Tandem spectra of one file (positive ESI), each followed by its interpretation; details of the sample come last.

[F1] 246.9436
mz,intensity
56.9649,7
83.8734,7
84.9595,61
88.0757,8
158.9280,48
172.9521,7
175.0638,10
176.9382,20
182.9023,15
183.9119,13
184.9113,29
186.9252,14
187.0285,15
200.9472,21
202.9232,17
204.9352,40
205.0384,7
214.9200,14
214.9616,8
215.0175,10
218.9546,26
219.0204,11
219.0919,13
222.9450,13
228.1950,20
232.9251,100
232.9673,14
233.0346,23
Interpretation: Likely inorganic or metal-containing ion. Eluted at 5.8 min.

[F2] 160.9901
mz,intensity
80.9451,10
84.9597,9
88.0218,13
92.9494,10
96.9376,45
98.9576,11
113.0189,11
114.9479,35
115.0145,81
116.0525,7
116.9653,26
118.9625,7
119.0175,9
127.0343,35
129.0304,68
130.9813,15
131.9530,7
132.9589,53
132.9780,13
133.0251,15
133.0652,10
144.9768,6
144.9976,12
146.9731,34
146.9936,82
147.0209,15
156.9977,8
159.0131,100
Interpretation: Mass differences fit C2H4 to 132.9589, C2H6O to 114.9479. Eluted at 5.8 min.

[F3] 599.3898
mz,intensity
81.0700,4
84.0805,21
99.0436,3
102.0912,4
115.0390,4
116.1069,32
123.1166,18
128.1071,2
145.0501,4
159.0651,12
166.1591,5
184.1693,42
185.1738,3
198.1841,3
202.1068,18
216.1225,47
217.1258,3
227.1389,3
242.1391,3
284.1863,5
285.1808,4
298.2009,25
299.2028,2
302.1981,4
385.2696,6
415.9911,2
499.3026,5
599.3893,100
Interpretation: Tentative formulas, best first: C31H55N2O9+ (score 0.57, explains 97%). Under C31H55N2O9+: assigned ions: 499.3026 C25H43N2O8+, 385.2696 C20H37N2O5+, 298.2009 C16H28NO4+, 285.1808 C14H25N2O4+, 284.1863 C15H26NO4+, 242.1391 C12H20NO4+, 227.1389 C11H19N2O3+, 216.1225 C10H18NO4+, 202.1068 C9H16NO4+, 198.1841 C12H24NO+, 184.1693 C11H22NO+, 166.1591 C11H20N+, 159.0651 C7H11O4+, 145.0501 C6H9O4+, 128.1071 C7H14NO+, 123.1166 C9H15+, 116.1069 C6H14NO+, 115.0390 C5H7O3+, 102.0912 C5H12NO+, 99.0436 C5H7O2+, 84.0805 C5H10N+, 81.0700 C6H9+. Eluted at 5.8 min.

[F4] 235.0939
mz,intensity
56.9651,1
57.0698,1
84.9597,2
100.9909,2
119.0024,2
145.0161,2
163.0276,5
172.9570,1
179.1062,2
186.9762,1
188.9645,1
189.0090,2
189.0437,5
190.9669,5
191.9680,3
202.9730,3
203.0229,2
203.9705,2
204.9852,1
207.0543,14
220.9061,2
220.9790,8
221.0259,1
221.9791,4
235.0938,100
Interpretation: Tentative composition C11H16NaO4+. This spectrum alone may not be enough to confirm it. Eluted at 5.8 min.

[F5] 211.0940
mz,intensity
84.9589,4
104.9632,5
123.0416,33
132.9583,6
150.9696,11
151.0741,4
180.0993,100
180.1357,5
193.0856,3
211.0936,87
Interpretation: Tentative composition C9H16NaO4+. A better scan would help confirm this. Eluted at 5.8 min.

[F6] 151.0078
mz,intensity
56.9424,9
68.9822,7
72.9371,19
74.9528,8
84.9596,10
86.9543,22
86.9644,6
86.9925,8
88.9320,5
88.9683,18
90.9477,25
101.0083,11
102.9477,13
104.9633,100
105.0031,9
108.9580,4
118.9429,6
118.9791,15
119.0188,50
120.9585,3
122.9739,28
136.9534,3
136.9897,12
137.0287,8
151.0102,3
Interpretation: Likely inorganic or metal-containing ion. Eluted at 5.8 min.

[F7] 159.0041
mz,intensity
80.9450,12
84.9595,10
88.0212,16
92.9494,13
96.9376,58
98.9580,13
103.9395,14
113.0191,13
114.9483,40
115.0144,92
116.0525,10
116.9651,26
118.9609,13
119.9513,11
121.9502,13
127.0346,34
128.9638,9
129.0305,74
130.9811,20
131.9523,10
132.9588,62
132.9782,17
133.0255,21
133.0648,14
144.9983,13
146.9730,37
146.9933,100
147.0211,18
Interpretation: Mass differences fit CO2 to 115.0144. Eluted at 5.8 min.

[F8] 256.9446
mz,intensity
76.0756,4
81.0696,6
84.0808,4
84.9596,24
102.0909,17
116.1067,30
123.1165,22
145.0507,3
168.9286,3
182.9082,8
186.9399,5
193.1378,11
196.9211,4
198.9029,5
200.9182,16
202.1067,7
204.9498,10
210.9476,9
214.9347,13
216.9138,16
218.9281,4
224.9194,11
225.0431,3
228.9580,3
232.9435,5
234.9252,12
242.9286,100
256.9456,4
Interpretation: Likely inorganic or metal-containing ion. A better scan would help confirm this. Eluted at 5.8 min.

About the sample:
Species named by the depositors: Mus musculus
MS platform: Q Exactive HF
Title: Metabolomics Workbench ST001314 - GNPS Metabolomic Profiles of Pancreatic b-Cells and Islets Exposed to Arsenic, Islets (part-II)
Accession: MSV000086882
